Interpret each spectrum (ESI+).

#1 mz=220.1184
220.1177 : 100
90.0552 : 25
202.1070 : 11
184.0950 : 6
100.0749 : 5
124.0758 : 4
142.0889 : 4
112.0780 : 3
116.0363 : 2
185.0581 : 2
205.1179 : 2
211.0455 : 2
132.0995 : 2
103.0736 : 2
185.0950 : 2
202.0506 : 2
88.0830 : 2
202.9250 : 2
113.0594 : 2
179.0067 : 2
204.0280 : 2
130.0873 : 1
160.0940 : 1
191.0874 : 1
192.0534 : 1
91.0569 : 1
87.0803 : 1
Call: Likely pantothenic acid, CC(C)(CO)C(O)C(=O)NCCC(=O)O (C9H17NO5, [M+H]+). Class: Organooxygen compounds. A better scan would help confirm this. Confidence 0.86. Elutes at 0.8 min.
Candidates for C9H17NO5 [M+H]+, with the chance of each: 0.86 pantothenic acid, CC(C)(CO)C(O)C(=O)NCCC(=O)O | 0.14 none of these

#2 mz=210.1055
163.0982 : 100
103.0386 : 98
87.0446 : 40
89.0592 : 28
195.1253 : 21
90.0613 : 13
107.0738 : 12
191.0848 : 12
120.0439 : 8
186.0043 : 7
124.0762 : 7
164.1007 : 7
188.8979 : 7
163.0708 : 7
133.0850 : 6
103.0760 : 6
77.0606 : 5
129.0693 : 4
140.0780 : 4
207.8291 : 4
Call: No annotation. Elutes at 0.9 min.

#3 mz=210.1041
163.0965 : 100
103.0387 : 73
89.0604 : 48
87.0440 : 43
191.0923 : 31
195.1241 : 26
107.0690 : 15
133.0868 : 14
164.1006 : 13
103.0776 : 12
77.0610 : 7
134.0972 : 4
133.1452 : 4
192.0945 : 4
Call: No annotation. Elutes at 0.9 min.

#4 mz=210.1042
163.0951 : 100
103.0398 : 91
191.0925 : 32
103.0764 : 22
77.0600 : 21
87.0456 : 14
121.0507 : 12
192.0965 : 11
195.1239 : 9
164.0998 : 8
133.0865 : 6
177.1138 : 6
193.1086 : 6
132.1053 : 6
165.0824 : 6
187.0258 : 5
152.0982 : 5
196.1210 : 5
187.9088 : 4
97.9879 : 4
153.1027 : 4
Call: Unknown. Elutes at 0.9 min.

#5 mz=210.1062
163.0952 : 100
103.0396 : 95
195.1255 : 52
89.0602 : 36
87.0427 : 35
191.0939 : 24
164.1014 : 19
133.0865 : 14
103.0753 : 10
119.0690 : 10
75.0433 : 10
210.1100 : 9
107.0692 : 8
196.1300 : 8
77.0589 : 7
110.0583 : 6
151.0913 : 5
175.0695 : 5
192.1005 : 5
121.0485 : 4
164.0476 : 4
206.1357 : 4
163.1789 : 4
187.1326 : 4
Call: Small ions: 77.0589 C3H9O2+, 75.0433 C3H7O2+. Elutes at 0.9 min.

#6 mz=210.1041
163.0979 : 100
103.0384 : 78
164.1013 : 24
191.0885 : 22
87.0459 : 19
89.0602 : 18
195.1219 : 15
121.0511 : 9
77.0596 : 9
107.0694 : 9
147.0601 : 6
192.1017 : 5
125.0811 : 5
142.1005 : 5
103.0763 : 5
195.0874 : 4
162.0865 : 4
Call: Unknown. Elutes at 0.9 min.

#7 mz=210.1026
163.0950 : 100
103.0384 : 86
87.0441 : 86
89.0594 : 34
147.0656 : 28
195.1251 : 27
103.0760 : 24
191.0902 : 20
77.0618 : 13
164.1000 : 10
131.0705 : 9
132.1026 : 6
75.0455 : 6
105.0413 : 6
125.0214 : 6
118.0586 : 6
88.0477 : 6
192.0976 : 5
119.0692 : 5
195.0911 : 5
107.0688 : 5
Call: Small ions: 132.1026 C6H14NO2+, 103.0760 C5H11O2+. Elutes at 0.9 min.

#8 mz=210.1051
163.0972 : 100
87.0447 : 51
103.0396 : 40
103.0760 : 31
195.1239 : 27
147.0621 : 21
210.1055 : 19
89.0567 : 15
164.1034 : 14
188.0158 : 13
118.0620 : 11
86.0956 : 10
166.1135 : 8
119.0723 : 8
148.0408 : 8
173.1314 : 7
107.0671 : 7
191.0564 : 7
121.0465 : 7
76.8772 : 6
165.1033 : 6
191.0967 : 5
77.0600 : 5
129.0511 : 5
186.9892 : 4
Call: No confident match or formula. Elutes at 1.0 min.

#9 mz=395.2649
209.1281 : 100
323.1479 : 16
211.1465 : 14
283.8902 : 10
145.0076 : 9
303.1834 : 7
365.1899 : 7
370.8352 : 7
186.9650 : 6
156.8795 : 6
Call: Best ion formula, uncertain: C20H35N4O4+. Confidence 0.52. Elutes at 1.3 min.

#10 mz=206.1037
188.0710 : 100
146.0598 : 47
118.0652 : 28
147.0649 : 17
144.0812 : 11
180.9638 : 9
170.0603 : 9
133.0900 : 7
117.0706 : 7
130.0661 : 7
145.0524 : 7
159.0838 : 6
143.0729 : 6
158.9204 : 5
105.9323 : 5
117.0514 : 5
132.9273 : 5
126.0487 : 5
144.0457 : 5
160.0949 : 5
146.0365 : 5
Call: Small ions: 144.0812 C10H10N+. Elutes at 1.4 min.

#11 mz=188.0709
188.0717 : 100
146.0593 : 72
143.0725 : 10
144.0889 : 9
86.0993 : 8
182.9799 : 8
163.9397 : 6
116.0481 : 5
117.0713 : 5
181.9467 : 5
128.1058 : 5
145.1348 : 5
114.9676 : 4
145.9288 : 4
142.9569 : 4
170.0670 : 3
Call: Best ion formula, uncertain: C11H10NO2+. Confidence 0.86. Elutes at 1.5 min.

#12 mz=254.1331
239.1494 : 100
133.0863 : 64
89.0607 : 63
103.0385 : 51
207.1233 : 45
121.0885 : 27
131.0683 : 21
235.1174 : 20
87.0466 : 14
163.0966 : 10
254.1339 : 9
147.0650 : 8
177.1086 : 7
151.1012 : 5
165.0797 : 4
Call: Small ions: 103.0385 C4H7O3+. Elutes at 1.8 min.

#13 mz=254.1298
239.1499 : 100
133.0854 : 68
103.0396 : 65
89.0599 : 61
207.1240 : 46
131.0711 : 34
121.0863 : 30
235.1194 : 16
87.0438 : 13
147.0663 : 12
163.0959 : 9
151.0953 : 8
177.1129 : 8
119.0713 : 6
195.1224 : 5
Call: Unassigned. Elutes at 1.8 min.

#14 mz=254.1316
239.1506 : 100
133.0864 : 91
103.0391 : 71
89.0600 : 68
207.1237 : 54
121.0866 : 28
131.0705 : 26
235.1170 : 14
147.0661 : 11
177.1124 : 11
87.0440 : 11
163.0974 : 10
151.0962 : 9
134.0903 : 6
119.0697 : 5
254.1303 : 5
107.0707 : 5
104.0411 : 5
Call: Unassigned. Elutes at 1.8 min.

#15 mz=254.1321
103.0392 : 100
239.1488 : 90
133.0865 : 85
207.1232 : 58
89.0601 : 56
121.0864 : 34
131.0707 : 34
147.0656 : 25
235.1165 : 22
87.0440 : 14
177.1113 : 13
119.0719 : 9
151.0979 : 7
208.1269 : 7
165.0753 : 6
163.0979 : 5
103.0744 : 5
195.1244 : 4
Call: No confident match or formula. Elutes at 1.8 min.

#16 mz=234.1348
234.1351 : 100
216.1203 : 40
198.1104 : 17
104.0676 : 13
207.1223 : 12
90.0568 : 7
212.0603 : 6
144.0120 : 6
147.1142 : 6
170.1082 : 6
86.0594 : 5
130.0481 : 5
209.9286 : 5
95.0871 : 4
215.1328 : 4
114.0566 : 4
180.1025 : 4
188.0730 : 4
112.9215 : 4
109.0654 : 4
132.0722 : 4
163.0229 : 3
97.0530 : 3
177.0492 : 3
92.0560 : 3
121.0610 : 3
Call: Composition C10H20NO5+; not identified further. A better scan would help confirm this. Elutes at 1.8 min.

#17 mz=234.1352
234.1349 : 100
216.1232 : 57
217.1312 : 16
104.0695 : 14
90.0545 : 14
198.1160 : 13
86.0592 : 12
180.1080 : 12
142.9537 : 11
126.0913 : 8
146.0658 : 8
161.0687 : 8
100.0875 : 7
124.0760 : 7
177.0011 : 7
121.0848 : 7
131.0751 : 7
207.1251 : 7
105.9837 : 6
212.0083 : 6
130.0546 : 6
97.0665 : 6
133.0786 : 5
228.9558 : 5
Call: Tentatively Hopantenic acid, CC(C)(CO)C(O)C(=O)NCCCC(=O)O (C10H19NO5, [M+H]+). A better scan would help confirm this. Confidence 0.51. Elutes at 1.9 min.
Candidates for C10H19NO5 [M+H]+, with the chance of each: 0.51 Hopantenic acid, CC(C)(CO)C(O)C(=O)NCCCC(=O)O | 0.07 Methyl pantothenate, COC(=O)CCNC(=O)C(O)C(C)(C)CO | 0.42 none of these

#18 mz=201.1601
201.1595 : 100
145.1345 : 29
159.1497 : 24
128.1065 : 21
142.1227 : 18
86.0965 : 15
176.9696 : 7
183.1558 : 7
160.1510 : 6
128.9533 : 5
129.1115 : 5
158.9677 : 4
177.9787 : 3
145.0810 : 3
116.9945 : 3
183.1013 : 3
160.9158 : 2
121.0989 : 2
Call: C10H21N2O2+; most likely C10H20N2O2 as [M+H]+. No structure assigned. A better scan would help confirm this. Confidence 0.90. Elutes at 2.0 min.

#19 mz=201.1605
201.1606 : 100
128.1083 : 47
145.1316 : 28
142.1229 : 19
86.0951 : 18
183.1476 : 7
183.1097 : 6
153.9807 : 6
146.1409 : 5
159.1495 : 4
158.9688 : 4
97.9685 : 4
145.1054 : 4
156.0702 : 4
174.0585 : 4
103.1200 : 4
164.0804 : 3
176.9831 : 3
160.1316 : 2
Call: Composition C10H21N2O2+; not identified further. A better scan would help confirm this. Elutes at 2.0 min.

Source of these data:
Sample origin: Homo sapiens
Instrument: maXis
Study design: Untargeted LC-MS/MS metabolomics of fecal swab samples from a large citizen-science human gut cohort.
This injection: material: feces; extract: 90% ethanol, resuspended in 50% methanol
Title: AmericanGut3K dataset
Repository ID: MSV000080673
